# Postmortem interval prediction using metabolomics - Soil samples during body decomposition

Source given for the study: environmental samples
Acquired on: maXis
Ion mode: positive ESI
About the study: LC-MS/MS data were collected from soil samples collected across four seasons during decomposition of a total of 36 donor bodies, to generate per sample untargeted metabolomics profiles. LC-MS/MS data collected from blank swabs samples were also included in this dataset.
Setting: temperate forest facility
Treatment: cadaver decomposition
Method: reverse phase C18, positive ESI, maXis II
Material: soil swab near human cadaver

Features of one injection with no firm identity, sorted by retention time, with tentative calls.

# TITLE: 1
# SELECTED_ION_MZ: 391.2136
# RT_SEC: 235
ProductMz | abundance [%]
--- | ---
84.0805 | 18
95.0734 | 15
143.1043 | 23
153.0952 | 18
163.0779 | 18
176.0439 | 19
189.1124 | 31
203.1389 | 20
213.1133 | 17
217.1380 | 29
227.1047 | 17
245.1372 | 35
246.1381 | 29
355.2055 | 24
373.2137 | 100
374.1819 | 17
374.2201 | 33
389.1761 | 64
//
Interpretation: By mass alone: 84.0805 C5H10N+. No formula scored well. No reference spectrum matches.

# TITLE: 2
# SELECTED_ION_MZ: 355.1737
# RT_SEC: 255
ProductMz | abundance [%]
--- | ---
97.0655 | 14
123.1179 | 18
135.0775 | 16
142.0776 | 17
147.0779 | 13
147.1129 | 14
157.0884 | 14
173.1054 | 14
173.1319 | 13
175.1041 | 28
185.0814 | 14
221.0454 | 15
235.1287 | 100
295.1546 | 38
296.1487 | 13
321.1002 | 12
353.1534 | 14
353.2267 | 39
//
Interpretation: Precursor loses C2H4O2 to 295.1546. By mass alone: 123.1179 C9H15+. No formula scored well. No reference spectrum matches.

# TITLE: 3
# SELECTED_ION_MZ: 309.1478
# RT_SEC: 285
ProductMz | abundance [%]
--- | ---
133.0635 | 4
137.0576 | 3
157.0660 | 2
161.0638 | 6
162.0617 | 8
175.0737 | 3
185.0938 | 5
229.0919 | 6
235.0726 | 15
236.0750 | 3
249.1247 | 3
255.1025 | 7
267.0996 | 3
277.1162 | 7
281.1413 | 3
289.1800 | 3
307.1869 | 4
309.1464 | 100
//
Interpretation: Precursor loses C3H6 to 267.0996. No formula scored well. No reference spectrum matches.

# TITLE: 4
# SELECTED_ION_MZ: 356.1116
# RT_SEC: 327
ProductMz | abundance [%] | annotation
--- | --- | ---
99.0512 | 8 | 
105.0330 | 29 | C7H5O+
124.1206 | 7 | 
130.0494 | 9 | C5H8NO3+
145.0217 | 9 | 
149.0610 | 100 | C9H9O2+
160.9979 | 7 | 
181.0940 | 6 | 
209.0602 | 8 | C14H9O2+
228.1265 | 6 | 
262.2404 | 8 | 
285.0615 | 13 | 
312.0805 | 8 | 
337.1849 | 7 | 
337.2360 | 9 | 
338.2058 | 7 | 
339.2729 | 6 | 
356.1133 | 9 | C19H18NO6+ precursor
//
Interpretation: Best ion formula, uncertain: C19H18NO6+.

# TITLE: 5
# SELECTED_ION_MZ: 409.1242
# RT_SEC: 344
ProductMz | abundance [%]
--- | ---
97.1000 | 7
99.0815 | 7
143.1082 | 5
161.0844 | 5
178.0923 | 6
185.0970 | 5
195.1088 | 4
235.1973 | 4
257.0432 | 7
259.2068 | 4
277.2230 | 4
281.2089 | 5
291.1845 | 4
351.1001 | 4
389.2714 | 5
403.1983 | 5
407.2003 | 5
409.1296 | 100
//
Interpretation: By mass alone: 143.1082 C8H15O2+, 97.1000 C7H13+. No formula scored well. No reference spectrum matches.

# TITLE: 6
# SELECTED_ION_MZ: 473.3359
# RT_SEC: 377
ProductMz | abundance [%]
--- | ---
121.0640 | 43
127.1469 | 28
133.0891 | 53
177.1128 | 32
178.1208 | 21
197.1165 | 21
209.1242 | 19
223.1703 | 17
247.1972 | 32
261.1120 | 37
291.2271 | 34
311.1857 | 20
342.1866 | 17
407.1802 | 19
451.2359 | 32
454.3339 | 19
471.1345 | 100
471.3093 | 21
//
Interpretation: By mass alone: 127.1469 C9H19+. No formula scored well. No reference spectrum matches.

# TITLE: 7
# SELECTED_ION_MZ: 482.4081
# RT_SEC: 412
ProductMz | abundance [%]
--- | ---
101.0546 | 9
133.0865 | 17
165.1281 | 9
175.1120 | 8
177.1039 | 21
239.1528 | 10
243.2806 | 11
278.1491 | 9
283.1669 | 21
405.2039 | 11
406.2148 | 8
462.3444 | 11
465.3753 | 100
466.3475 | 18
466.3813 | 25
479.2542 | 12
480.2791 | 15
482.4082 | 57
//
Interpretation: Best ion formula, uncertain: C25H56NO7+. A better scan would help confirm this.

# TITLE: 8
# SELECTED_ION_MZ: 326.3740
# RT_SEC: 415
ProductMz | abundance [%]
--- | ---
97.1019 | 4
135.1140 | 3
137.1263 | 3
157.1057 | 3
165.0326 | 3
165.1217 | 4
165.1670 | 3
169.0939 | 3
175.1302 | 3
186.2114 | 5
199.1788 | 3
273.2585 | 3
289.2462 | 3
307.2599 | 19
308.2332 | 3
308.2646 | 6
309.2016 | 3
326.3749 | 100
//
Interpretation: By mass alone: 97.1019 C7H13+. No formula scored well. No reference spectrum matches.
